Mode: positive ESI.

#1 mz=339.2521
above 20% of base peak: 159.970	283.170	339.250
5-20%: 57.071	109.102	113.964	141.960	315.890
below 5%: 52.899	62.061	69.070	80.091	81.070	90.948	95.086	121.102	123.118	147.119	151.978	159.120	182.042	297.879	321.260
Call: Best ion formula, uncertain: C18H36NaO4+. This ion alone may not settle the call. tR 4.6 min.

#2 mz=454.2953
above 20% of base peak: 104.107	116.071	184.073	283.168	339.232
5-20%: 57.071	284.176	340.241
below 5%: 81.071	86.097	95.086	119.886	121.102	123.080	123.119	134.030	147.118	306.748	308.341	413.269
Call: Formula candidates: C28H40NO4+, score 0.82. If right, neutral C28H39NO4, [M+H]+. If C28H40NO4+: fragments: 413.269 C26H37O4+, 339.232 C23H31O2+, 283.168 C19H23O2+, 116.071 C5H10NO2+, 104.107 C5H14NO+, 86.097 C5H12N+, 81.071 C6H9+, 57.071 C4H9+. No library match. tR 4.6 min.

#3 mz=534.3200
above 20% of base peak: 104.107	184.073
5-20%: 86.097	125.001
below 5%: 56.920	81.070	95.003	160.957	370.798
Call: Likely the lipid PC 18:2 (C26H48NO8P, [M+H]+). tR 4.6 min.
Fragment ions: m/z 184.073 C5H15NO4P+; m/z 104.107 C5H14NO+; m/z 86.097 C5H12N+; m/z 81.070 C6H9+

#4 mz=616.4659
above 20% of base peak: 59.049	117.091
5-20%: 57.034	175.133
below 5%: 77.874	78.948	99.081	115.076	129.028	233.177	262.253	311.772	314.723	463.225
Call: Likely PPG (10), CC(O)COC(C)COC(C)COC(C)COC(C)COC(C)COC(C)COC(C)COC(C)COC(C)CO (C30H62O11, [M+NH4]+). Likely class: Organooxygen compounds. tR 4.6 min.
Ranked candidates for C30H62O11 [M+NH4]+: PPG (10), CC(O)COC(C)COC(C)COC(C)COC(C)COC(C)COC(C)COC(C)COC(C)COC(C)CO 0.81; CC(O)COC(C)COC(C)COC(C)COC(C)COCC(C)OCC(C)OCC(C)OCC(C)OCC(C)O 0.06; other 0.13
Fragment ions: m/z 175.133 C9H19O3+; m/z 117.091 C6H13O2+; m/z 115.076 C6H11O2+; m/z 59.049 C3H7O+; m/z 57.034 C3H5O+

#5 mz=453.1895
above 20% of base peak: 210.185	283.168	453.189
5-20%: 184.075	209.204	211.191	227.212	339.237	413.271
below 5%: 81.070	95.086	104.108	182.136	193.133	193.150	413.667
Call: Best ion formula, uncertain: C24H30NaO7+. This ion alone may not settle the call. tR 4.6 min.

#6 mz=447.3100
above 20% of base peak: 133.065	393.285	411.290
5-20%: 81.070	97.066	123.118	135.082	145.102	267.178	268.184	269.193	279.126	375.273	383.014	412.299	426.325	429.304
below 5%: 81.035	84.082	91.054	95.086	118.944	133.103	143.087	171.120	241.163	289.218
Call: Ion C27H43O5+, likely [M+H]+ of C27H42O5; structure open. A better scan would help confirm this. tR 4.7 min.
Ranked candidates for C27H42O5 [M+H]+: O=C(O)CCCCCCCCCCCCCCCCC(=O)OCC=Cc1ccc(O)cc1 (in silico) 0.11; other 0.89
Fragment ions: m/z 411.290 C27H39O3+ (2 H2O lost); m/z 145.102 C11H13+; m/z 133.065 C9H9O+; m/z 97.066 C6H9O+; m/z 95.086 C7H11+; m/z 91.054 C7H7+; m/z 81.070 C6H9+

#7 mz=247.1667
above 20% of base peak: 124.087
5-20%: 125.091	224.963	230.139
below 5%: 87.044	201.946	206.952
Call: Best ion formula, uncertain: C12H19N6+. A better scan would help confirm this. tR 4.7 min.
Fragment ions: m/z 230.139 C12H16N5+ (NH3 lost); m/z 124.087 C6H10N3+

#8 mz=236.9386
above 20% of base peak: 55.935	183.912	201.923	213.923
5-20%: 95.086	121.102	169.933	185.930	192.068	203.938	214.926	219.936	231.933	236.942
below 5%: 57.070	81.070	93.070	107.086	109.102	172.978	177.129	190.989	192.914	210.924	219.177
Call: Likely inorganic or metal-containing ion. tR 4.7 min.

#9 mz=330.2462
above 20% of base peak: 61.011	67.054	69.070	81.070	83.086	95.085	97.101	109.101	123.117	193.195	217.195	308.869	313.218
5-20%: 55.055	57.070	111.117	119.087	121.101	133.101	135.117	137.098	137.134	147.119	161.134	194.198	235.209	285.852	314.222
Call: Formula candidates: C18H36NO2S+, score 0.54. If right, neutral C18H35NO2S, [M+H]+. If C18H36NO2S+: peaks explained: 313.218 C18H33O2S+, 217.195 C16H25+, 193.195 C14H25+, 135.117 C10H15+, 133.101 C10H13+, 123.117 C9H15+, 121.101 C9H13+, 111.117 C8H15+, 109.101 C8H13+, 97.101 C7H13+, 95.085 C7H11+, 83.086 C6H11+, 81.070 C6H9+, 69.070 C5H9+, 67.054 C5H7+, 61.011 C2H5S+, 57.070 C4H9+, 55.055 C4H7+. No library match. tR 4.7 min.

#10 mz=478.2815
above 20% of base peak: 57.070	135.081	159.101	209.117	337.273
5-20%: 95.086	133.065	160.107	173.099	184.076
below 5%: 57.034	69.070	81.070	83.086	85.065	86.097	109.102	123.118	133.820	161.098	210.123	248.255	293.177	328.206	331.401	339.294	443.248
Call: Best ion formula, uncertain: C26H40NO7+. tR 4.7 min.
Fragment ions: m/z 337.273 C21H37O3+; m/z 209.117 C12H17O3+; m/z 184.076 C12H10NO+; m/z 159.101 C8H15O3+; m/z 135.081 C9H11O+; m/z 133.065 C9H9O+; m/z 95.086 C7H11+; m/z 81.070 C6H9+; m/z 57.070 C4H9+

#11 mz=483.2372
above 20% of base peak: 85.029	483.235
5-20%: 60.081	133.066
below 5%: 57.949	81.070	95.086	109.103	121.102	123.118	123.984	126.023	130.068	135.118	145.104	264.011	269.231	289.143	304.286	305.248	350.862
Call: By mass alone: 123.118 C9H15+, 121.102 C9H13+, 95.086 C7H11+, 85.029 C4H5O2+, 81.070 C6H9+, 60.081 C3H10N+. No confident formula. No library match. tR 4.7 min.

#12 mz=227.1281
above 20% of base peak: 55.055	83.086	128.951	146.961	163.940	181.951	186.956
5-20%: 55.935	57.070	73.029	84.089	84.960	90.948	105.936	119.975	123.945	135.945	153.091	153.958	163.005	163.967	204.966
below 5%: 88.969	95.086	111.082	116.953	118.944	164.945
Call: Ion formula C12H19O4+; adduct and structure open. Some main peaks are unassigned, so the spectrum may be mixed. tR 4.7 min.

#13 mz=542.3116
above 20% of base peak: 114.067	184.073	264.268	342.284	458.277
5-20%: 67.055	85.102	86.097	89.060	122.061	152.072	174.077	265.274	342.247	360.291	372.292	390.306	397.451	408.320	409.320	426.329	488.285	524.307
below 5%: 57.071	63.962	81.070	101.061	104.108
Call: Best ion formula, uncertain: C24H49NO10P+. A better scan would help confirm this. tR 4.7 min.
Fragment ions: m/z 360.291 C23H38NO2+; m/z 264.268 C18H34N+; m/z 184.073 C5H15NO4P+; m/z 122.061 C7H8NO+; m/z 104.108 C5H14NO+; m/z 101.061 C5H9O2+; m/z 89.060 C4H9O2+; m/z 86.097 C5H12N+; m/z 85.102 C6H13+; m/z 81.070 C6H9+; m/z 67.055 C5H7+; m/z 57.071 C4H9+

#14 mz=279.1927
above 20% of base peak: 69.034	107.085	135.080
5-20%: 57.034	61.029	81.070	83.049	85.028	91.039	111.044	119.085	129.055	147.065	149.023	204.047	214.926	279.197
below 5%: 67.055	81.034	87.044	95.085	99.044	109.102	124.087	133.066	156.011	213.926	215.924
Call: By mass alone: 91.039 C3H7O3+, 85.028 C4H5O2+, 81.070 C6H9+, 69.034 C4H5O+, 61.029 C2H5O2+, 57.034 C3H5O+. No confident formula. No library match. tR 4.8 min.

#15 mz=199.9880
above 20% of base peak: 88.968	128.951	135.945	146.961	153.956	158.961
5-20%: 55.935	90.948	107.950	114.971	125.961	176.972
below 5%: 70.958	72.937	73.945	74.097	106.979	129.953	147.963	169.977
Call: Likely inorganic or metal-containing ion. tR 4.8 min.

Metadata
Organism or sample type: Homo sapiens
MS platform: Q Exactive
Preparation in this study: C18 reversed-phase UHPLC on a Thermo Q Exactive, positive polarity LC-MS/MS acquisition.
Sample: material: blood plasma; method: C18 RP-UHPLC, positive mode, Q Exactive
Project: ONR HumanStudy
MassIVE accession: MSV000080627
